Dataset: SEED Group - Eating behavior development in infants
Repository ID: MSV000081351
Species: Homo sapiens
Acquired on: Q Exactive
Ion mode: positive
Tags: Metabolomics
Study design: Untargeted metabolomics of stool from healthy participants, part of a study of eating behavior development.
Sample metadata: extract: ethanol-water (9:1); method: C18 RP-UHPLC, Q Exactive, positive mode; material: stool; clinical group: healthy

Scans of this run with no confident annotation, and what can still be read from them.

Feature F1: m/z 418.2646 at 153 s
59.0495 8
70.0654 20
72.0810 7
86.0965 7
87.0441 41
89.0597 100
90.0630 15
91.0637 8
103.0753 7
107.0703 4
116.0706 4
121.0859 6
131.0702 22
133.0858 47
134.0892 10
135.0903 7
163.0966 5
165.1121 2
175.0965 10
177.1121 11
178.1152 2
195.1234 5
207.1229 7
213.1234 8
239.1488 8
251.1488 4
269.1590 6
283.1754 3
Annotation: Main product ions: 239.1488 C10H23O6+, 177.1121 C8H17O4+, 175.0965 C8H15O4+, 131.0702 C6H11O3+, 89.0597 C4H9O2+, 87.0441 C4H7O2+. Best ion formula, uncertain: C17H40NO10+.

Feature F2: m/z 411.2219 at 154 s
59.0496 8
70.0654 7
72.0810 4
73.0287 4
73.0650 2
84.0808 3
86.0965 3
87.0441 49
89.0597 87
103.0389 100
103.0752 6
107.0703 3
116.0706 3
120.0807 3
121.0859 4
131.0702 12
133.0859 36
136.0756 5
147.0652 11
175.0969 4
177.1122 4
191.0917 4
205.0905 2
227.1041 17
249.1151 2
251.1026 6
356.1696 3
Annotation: Fragments: 131.0702 C6H11O3+, 103.0389 C4H7O3+, 89.0597 C4H9O2+, 87.0441 C4H7O2+. Ion C18H35O10+, likely [M+H]+ of C18H34O10; structure open.
Possible structures for C18H34O10 [M+H]+ (probability): O=C1COCCOCCOCCOCCOCCOCCOCCOCCO1 (in silico) (0.15) | none of these (0.85)

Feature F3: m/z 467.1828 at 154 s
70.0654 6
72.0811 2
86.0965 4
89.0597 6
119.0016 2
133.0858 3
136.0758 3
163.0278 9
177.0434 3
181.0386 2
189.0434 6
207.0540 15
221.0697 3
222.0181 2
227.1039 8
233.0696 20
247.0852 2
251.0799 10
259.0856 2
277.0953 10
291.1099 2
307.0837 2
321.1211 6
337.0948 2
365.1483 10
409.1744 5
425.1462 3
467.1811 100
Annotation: Small ions: 136.0758 C8H10NO+, 89.0597 C4H9O2+, 86.0965 C5H12N+, 72.0811 C4H10N+, 70.0654 C4H8N+. Commonly read as 89.0597 (polyethylene glycol unit), 86.0965 (leucine or isoleucine immonium), 70.0654 (proline immonium), though other structures fit. Formula: undetermined. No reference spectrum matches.

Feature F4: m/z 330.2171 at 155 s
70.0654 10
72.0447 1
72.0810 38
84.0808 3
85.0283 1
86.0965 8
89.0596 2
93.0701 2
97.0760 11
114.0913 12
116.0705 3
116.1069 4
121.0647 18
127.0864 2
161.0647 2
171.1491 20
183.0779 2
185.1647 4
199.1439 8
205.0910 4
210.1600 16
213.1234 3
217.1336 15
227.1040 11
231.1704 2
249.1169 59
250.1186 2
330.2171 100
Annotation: Small ions: 121.0647 C8H9O+, 114.0913 C6H12NO+, 97.0760 C5H9N2+, 86.0965 C5H12N+, 72.0810 C4H10N+, 70.0654 C4H8N+. Commonly read as 70.0654 (proline immonium), though other structures fit. Formula: undetermined. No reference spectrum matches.

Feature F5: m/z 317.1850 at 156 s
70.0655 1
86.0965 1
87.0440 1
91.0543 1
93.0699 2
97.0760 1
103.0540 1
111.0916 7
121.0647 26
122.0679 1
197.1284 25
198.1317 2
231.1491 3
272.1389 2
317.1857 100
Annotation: Best ion formula, uncertain: C18H25N2O3+.

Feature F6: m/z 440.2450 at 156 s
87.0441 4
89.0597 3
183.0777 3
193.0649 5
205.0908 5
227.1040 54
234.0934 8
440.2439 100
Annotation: Small ions: 89.0597 C4H9O2+, 87.0441 C4H7O2+. Formula: undetermined. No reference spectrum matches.

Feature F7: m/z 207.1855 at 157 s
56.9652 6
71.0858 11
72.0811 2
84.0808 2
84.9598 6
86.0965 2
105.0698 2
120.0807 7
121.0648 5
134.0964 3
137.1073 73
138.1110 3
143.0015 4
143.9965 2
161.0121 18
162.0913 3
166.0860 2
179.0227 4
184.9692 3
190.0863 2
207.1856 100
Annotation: Assigned ions: 137.1073 C8H13N2+, 120.0807 C8H10N+, 71.0858 C5H11+. Ion C13H23N2+, likely [M+H]+ of C13H22N2; structure open.

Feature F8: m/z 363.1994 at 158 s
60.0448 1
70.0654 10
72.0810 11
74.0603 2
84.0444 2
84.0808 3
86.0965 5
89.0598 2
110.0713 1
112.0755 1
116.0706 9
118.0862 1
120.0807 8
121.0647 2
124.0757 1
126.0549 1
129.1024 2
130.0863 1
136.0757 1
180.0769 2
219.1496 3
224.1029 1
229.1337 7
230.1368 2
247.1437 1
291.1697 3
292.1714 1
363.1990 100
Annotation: Best ion formula, uncertain: C16H28N4NaO4+. Another ion of the same compound would help confirm this.

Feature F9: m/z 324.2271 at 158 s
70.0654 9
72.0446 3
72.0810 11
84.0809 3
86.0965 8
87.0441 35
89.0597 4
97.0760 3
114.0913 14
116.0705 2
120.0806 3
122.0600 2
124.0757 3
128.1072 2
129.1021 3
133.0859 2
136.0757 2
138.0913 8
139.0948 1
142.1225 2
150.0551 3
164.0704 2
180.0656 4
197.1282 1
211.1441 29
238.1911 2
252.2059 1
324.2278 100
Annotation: The ion is C17H30N3O3+. A better scan would help confirm this.

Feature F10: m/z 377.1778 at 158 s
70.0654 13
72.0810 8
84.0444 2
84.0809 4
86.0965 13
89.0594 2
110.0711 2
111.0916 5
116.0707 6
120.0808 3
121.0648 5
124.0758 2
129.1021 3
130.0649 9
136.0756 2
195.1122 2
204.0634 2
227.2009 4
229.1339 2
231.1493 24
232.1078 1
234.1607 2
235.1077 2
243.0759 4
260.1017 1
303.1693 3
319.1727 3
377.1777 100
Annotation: Small ions: 130.0649 C9H8N+, 121.0648 C8H9O+, 116.0707 C5H10NO2+, 111.0916 C6H11N2+, 86.0965 C5H12N+, 84.0809 C5H10N+, 72.0810 C4H10N+, 70.0654 C4H8N+. Commonly read as 130.0649 (indole methylene), 86.0965 (leucine or isoleucine immonium), 84.0809 (lysine or pipecolate immonium), though other structures fit. Formula: undetermined. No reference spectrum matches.

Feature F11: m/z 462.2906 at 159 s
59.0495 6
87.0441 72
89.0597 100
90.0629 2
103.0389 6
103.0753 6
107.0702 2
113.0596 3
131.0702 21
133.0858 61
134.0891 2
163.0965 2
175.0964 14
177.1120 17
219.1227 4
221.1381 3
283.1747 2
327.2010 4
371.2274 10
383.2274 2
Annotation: Fragments: 131.0702 C6H11O3+, 89.0597 C4H9O2+, 87.0441 C4H7O2+. [M+NH4]+ of C19H40O11; a weak lead is OCCOCCOCCOCCOCCOCCOCCOCCOCCOCO or something close to it.

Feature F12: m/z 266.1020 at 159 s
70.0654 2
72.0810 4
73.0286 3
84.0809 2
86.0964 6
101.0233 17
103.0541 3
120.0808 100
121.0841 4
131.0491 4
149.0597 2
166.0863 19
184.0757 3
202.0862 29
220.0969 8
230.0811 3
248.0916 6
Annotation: Precursor loses CH2O2 + H2O to 202.0862. Fragments: 202.0862 C12H12NO2+, 166.0863 C9H12NO2+, 120.0808 C8H10N+, 101.0233 C4H5O3+. Likely N-succinyl-phenylalanine, O=C(O)CCC(=O)NC(Cc1ccccc1)C(=O)O (C13H15NO5, [M+H]+). Class: Carboxylic acids and derivatives.
Possible structures for C13H15NO5 [M+H]+ (probability): N-succinyl-phenylalanine, O=C(O)CCC(=O)NC(Cc1ccccc1)C(=O)O (0.74) | none of these (0.26)

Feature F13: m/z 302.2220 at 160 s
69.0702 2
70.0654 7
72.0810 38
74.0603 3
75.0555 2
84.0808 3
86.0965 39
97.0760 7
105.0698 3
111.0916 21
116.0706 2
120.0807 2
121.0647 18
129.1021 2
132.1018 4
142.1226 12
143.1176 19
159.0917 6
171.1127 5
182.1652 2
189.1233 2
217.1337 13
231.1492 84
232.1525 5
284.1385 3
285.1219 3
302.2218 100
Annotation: Small ions: 159.0917 C10H11N2+, 142.1226 C8H16NO+, 121.0647 C8H9O+, 111.0916 C6H11N2+, 97.0760 C5H9N2+, 86.0965 C5H12N+, 72.0810 C4H10N+, 70.0654 C4H8N+. Commonly read as 86.0965 (leucine or isoleucine immonium), though other structures fit. Formula candidates: C18H28N3O+ (score 0.34, explains 85%). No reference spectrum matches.

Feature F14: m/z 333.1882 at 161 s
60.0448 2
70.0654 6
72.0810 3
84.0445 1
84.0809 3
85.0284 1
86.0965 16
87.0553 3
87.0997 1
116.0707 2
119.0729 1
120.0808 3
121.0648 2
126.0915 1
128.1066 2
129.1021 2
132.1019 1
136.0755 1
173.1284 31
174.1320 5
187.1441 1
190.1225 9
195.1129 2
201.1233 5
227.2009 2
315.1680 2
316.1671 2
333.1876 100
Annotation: Small ions: 173.1284 C8H17N2O2+, 121.0648 C8H9O+, 120.0808 C8H10N+, 87.0553 C3H7N2O+, 86.0965 C5H12N+, 84.0809 C5H10N+, 72.0810 C4H10N+, 70.0654 C4H8N+. Commonly read as 86.0965 (leucine or isoleucine immonium), 70.0654 (proline immonium), though other structures fit. Formula: undetermined. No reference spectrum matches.

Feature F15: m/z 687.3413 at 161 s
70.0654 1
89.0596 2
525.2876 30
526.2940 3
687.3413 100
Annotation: Precursor loses C6H10O5 to 525.2876. Ion C28H56NaO17+, likely [M+Na]+ of C28H56O17; structure open.
Possible structures for C28H56O17 [M+Na]+ (probability): OCCOCCOCCOCCOCCOCCOCCOCCOCCOCCOCCOC1OC(CO)C(O)C(O)C1O (in silico) (0.18) | none of these (0.82)

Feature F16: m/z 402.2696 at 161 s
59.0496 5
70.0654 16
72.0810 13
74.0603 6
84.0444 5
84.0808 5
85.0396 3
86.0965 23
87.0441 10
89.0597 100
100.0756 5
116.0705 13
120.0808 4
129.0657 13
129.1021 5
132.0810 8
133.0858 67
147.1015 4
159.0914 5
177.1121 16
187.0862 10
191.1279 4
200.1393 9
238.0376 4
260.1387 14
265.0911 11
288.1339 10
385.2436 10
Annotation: The ion is C17H40NO9+. Class: Organooxygen compounds. A better scan would help confirm this.

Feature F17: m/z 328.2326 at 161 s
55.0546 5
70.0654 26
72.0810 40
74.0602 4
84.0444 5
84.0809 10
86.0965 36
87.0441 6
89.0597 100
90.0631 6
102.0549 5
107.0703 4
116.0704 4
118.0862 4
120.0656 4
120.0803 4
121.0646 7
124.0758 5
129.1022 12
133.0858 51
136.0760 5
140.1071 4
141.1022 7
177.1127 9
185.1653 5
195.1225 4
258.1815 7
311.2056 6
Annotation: Small ions: 141.1022 C7H13N2O+, 129.1022 C6H13N2O+, 89.0597 C4H9O2+, 87.0441 C4H7O2+, 86.0965 C5H12N+, 84.0809 C5H10N+, 72.0810 C4H10N+, 70.0654 C4H8N+. Commonly read as 89.0597 (polyethylene glycol unit), 86.0965 (leucine or isoleucine immonium), 70.0654 (proline immonium), though other structures fit. Formula candidates: C15H30N5O3+ (score 0.26, explains 93%). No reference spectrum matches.

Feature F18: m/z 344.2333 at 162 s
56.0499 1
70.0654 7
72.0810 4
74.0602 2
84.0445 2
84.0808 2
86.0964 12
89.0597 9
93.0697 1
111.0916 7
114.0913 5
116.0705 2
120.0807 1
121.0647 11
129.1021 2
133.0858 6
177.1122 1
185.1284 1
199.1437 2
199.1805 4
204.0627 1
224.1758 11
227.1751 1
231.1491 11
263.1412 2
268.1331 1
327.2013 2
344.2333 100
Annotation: Best ion formula, uncertain: C20H30N3O2+.

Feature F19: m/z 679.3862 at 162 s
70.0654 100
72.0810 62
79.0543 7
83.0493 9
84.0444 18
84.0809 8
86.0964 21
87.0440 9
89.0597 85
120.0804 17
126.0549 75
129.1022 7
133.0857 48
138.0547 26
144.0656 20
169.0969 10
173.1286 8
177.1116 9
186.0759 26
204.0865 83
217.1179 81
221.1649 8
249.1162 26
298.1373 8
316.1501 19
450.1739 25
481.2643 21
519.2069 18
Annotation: Small ions: 144.0656 C6H10NO3+, 126.0549 C6H8NO2+, 120.0804 C8H10N+, 89.0597 C4H9O2+, 86.0964 C5H12N+, 84.0444 C4H6NO+, 72.0810 C4H10N+, 70.0654 C4H8N+. Commonly read as 120.0804 (phenylalanine immonium), 89.0597 (polyethylene glycol unit), 86.0964 (leucine or isoleucine immonium), though other structures fit. Formula: undetermined. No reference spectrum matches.
